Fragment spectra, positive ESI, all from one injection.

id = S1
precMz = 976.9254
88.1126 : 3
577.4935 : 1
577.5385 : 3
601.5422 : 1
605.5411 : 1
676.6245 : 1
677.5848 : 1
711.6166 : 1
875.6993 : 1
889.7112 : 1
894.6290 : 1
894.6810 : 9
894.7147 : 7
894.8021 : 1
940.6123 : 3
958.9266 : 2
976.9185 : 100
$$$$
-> Best ion formula, uncertain: C62H122NO6+. Retention time: 11.1 min.

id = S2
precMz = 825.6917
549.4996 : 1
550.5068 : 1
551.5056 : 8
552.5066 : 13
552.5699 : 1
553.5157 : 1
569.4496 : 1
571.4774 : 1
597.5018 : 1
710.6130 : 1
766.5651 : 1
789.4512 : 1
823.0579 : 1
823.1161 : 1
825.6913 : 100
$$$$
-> Best ion formula, uncertain: C53H93O6+. Retention time: 11.4 min.
Annotated peaks: 549.4996 = C39H65O+; 551.5056 = C35H67O4+; 553.5157 = C35H69O4+; 825.6913 = precursor

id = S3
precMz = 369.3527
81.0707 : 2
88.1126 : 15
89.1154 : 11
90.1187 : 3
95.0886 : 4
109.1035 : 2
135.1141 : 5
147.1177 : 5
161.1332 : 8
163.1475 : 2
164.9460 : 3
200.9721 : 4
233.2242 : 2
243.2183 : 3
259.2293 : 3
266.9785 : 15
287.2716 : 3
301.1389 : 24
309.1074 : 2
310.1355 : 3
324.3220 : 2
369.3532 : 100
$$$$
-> Fragments with one fitting formula: 163.1475 C12H19+, 161.1332 C12H17+, 147.1177 C11H15+, 88.1126 C5H14N+, 81.0707 C6H9+. Retention time: 11.5 min.

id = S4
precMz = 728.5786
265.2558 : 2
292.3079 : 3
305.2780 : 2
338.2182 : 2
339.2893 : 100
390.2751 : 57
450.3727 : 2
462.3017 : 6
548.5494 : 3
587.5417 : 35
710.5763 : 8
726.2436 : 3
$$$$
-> Formula candidates: C40H78N3O8+, score 0.22. Retention time: 12.2 min.

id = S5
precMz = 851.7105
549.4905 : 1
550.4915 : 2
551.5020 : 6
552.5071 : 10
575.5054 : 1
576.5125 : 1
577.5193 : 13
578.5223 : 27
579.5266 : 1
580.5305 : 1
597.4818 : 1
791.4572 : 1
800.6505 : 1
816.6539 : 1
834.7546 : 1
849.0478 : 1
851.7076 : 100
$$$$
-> Best ion formula, uncertain: C53H96NaO6+. Retention time: 12.2 min.

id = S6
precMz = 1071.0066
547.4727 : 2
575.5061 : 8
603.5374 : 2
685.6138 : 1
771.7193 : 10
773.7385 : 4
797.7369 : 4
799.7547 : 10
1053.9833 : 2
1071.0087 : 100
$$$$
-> Best ion formula, uncertain: C69H132NO6+. Retention time: 12.2 min.
Annotated peaks: 603.5374 = C39H71O4+; 685.6138 = C45H81O4+; 771.7193 = C51H95O4+; 773.7385 = C51H97O4+; 797.7369 = C53H97O4+; 799.7547 = C53H99O4+; 1053.9833 = C69H129O6+ (loss of NH3); 1071.0087 = precursor

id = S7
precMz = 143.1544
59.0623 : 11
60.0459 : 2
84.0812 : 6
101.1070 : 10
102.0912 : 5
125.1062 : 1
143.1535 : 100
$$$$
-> C8H19N2+; most likely C8H18N2 as [M+H]+. No structure assigned. Retention time: 12.3 min.

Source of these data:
Species: Mus musculus
This injection: treatment: high-fat diet plus streptozotocin, diet reversed to control; time: 24 weeks of age; strain: C57BL/6; material: sciatic nerve
Project: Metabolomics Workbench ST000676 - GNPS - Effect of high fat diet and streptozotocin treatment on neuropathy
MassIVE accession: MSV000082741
